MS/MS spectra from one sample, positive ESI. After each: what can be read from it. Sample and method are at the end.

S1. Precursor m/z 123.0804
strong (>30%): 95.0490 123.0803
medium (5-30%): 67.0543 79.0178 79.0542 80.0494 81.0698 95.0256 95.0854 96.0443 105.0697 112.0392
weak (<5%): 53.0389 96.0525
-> C8H11O+; most likely C8H10O as [M+H]+. No structure assigned. Retention time: 0.5 min.
Assigned peaks: 123.0803: C8H11O+ precursor | 105.0697: C8H9+ (H2O lost) | 95.0854: C7H11+ (CO lost) | 95.0490: C6H7O+ (C2H4 lost) | 81.0698: C6H9+ (C2H2O lost) | 79.0542: C6H7+ (C2H4O lost) | 79.0178: C5H3O+ (C3H8 lost) | 67.0543: C5H7+ (C3H4O lost) | 53.0389: C4H5+ (C4H6O lost)
Ranked candidates for C8H10O [M+H]+: 4-Ethylphenol, CCc1ccc(O)cc1 (0.06) | 2-Phenylethanol, OCCc1ccccc1 (0.03) | 2-Ethylphenol, CCc1ccccc1O (0.03) | not listed (0.88)

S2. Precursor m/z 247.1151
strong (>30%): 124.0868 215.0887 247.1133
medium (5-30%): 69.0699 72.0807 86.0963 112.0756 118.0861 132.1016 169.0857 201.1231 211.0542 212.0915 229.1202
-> Precursor loses CH4O to 215.0887. Low-mass fragments fit 124.0868 C6H10N3+, 118.0861 C5H12NO2+, 112.0756 C6H10NO+, 86.0963 C5H12N+, 72.0807 C4H10N+, 69.0699 C5H9+. Formula: undetermined. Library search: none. Retention time: 0.5 min.

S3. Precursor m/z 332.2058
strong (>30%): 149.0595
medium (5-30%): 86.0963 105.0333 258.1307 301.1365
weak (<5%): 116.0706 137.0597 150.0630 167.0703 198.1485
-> Best ion formula, uncertain: C16H30NO6+. A better scan would help confirm this. Retention time: 0.5 min.
Assigned peaks: 198.1485: C11H20NO2+ (C5H10O4 lost) | 149.0595: C9H9O2+ (C7H21NO4 lost) | 105.0333: C7H5O+

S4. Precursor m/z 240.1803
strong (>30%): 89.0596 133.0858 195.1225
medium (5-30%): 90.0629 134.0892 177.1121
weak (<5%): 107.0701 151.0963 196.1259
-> Likely 3,6,9,12-Tetraoxatetradecan-1-ol, CCOCCOCCOCCOCCO (C10H22O5, [M+NH4]+). Likely class: Organooxygen compounds. Retention time: 0.5 min.
Assigned peaks: 195.1225: C8H19O5+ (C2H7N lost) | 151.0963: C6H15O4+ (C4H11NO lost) | 107.0701: C4H11O3+ (C6H15NO2 lost) | 89.0596: C4H9O2+ (C6H17NO3 lost)
Ranked candidates for C10H22O5 [M+NH4]+: 3,6,9,12-Tetraoxatetradecan-1-ol, CCOCCOCCOCCOCCO (0.76) | not listed (0.24)

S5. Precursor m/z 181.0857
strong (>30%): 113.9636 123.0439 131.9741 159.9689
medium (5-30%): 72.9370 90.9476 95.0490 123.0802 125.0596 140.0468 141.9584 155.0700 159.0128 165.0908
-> Ion formula C10H13O3+; adduct and structure open. Some main peaks are unassigned, so the spectrum may be mixed. Retention time: 0.5 min.

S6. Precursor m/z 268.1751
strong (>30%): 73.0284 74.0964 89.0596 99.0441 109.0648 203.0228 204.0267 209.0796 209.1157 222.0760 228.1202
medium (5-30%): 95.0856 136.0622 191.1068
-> Best ion formula, uncertain: C11H26NO6+. A better scan would help confirm this. Retention time: 0.5 min.
Assigned peaks: 109.0648: C7H9O+ (C4H17NO5 lost) | 99.0441: C5H7O2+ (C6H19NO4 lost) | 95.0856: C7H11+ (C4H15NO6 lost) | 89.0596: C4H9O2+ (C7H17NO4 lost) | 73.0284: C3H5O2+ (C8H21NO4 lost)

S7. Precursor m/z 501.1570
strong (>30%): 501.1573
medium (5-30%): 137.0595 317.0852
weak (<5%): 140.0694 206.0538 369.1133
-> Best ion formula, uncertain: C20H30NaO13+. Retention time: 0.6 min.
Assigned peaks: 501.1573: C20H30NaO13+ precursor | 317.0852: C13H17O9+ (C7H13NaO4 lost) | 137.0595: C8H9O2+
Ranked candidates for C20H30O13 [M+Na]+: Kelampayoside A, COc1cc(OC2OC(COC3OCC(O)(CO)C3O)C(O)C(O)C2O)cc(OC)c1OC (0.19) | not listed (0.81)

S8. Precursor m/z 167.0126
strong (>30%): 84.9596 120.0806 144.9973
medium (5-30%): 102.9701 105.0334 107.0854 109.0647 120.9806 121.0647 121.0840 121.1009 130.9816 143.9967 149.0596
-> Reads as inorganic or metal-containing ion. A better scan would help confirm this. Retention time: 0.6 min.

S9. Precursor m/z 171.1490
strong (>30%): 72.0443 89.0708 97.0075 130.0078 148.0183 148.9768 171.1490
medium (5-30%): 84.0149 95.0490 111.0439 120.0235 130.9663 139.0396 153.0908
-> Ion formula C9H19N2O+; adduct and structure open. A better scan would help confirm this. Some main peaks are unassigned, so the spectrum may be mixed. Retention time: 0.6 min.

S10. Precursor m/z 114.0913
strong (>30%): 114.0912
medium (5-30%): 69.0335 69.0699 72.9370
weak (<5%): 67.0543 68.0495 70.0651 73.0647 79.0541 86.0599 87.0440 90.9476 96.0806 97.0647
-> Ion formula C6H12NO+; adduct and structure open. Retention time: 0.6 min.
Assigned peaks: 114.0912: C6H12NO+ precursor | 97.0647: C6H9O+ (NH3 lost) | 96.0806: C6H10N+ (H2O lost) | 86.0599: C4H8NO+ (C2H4 lost) | 79.0541: C6H7+ (H2O + NH3 lost) | 73.0647: C4H9O+ (C2H3N lost) | 70.0651: C4H8N+ (C2H4O lost) | 69.0699: C5H9+ (CH3NO lost) | 69.0335: C4H5O+ (C2H7N lost) | 68.0495: C4H6N+ (C2H6O lost) | 67.0543: C5H7+ (CH5NO lost)
Ranked candidates: Aminocaproic acid, NCCCCCC(=O)O as [M+H-H2O]+ (0.30) | Caprolactam, OC1=NCCCCC1 as [M+H]+ (0.18) | 5-amino-3-methylpentanoic acid, CC(CCN)CC(=O)O as [M+H-H2O]+ (0.04) | not listed (0.48)

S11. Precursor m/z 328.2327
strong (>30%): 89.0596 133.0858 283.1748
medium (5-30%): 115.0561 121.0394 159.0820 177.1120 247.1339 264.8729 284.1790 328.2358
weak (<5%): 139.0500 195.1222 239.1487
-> [M+NH4]+ of C14H30O7; best candidate, uncertain: CCOCCOCCOCCOCCOCCOCCO. Retention time: 0.6 min.
Assigned peaks: 328.2358: C14H34NO7+ precursor | 283.1748: C12H27O7+ (C2H7N lost) | 239.1487: C10H23O6+ (C4H11NO lost) | 195.1222: C8H19O5+ (C6H15NO2 lost) | 89.0596: C4H9O2+
Ranked candidates for C14H30O7 [M+NH4]+: CCOCCOCCOCCOCCOCCOCCO (0.61) | not listed (0.39)

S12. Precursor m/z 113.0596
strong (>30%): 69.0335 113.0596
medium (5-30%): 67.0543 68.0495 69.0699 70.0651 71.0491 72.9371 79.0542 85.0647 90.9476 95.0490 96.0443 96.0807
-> Precursor loses H2O to 95.0490, CO to 85.0647, C2H2O to 71.0491, CH2O2 to 67.0543. Low-mass fragments fit 95.0490 C6H7O+, 85.0647 C5H9O+, 79.0542 C6H7+, 71.0491 C4H7O+, 69.0699 C5H9+, 69.0335 C4H5O+, 68.0495 C4H6N+, 67.0543 C5H7+. Formula: undetermined. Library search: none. Retention time: 0.6 min.

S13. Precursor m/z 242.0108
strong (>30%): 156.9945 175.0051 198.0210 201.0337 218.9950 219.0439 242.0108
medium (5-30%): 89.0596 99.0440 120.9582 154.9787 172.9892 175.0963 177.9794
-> Likely iron adduct ion: FeC8H12NO4+. Retention time: 0.7 min.

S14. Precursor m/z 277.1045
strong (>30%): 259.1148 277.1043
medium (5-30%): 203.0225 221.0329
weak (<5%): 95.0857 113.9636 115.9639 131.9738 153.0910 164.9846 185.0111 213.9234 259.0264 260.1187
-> Best ion formula, uncertain: C10H22KO6+. Another ion of the same compound would help confirm this. Retention time: 0.7 min.

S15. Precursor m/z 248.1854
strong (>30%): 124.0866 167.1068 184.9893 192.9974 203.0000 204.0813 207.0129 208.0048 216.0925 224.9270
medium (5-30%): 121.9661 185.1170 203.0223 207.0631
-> Best ion formula, uncertain: C12H26NO4+. Some main peaks are unassigned, so the spectrum may be mixed. Retention time: 0.7 min.

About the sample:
Source given for the study: built environment
Acquired on: Q Exactive
Study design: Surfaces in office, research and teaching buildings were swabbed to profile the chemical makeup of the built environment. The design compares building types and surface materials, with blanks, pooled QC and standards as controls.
Setting: research building
Material: metal surface swab
Extract: 50% ethanol
Surface location: building_door_handle
Method: C18 positive ESI Q Exactive Plus
Title: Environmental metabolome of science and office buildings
